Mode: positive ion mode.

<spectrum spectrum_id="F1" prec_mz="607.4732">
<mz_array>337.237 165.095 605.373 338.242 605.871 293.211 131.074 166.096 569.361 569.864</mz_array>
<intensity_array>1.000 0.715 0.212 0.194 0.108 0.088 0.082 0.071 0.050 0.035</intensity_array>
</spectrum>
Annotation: Ion formula probably C38H64NaO4+. This ion alone may not settle the call. tR 7.5 min.

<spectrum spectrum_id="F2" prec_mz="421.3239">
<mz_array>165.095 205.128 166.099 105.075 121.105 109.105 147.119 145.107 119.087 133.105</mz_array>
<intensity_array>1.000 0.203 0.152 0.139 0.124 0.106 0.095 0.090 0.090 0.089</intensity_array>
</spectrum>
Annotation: No annotation. tR 7.7 min.

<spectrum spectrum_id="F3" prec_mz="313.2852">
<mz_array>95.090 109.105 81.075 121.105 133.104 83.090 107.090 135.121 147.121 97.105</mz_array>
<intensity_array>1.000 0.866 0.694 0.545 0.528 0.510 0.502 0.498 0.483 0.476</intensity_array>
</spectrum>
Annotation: Ion formula probably C18H37N2O2+. A better scan would help confirm this. Some main peaks are unassigned, so the spectrum may be mixed. tR 7.8 min.

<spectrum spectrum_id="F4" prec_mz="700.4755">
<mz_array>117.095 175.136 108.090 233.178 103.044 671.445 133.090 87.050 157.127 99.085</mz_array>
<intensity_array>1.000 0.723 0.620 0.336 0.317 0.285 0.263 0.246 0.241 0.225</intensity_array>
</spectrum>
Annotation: Not annotated. tR 7.9 min.

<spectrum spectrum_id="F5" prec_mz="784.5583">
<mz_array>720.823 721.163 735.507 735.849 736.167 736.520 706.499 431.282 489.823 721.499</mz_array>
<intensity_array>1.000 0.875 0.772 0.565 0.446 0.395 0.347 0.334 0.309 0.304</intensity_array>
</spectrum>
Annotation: Not annotated. tR 11.4 min.

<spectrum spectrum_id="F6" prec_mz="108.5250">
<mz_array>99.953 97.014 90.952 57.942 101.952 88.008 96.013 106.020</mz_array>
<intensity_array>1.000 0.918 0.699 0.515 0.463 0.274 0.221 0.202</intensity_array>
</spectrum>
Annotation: Likely inorganic or metal-containing ion. Confidence 0.80. tR 12.3 min.

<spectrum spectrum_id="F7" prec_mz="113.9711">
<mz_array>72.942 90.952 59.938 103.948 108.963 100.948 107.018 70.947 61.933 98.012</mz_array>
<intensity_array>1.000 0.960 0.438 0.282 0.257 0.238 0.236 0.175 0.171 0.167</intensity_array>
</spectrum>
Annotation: Likely inorganic or metal-containing ion. Confidence 0.80. tR 12.4 min.

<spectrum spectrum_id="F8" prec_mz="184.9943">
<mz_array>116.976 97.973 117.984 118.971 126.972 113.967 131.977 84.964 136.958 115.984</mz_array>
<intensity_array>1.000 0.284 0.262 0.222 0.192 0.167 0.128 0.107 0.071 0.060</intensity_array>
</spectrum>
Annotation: Likely inorganic or metal-containing ion. Confidence 0.80. tR 12.4 min.

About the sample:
Source: Mus musculus
Acquired on: impact
Preparation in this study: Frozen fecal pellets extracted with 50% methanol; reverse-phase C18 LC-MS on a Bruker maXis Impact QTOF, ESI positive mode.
Run details: extract: 50% methanol; time: day 3 post-infection; material: feces; latitude and longitude as deposited: 32.84 N, 117.26 W; health: healthy; treatment: uninfected control; infection phase: post; method: LC-MS C18 positive ESI, maXis Impact
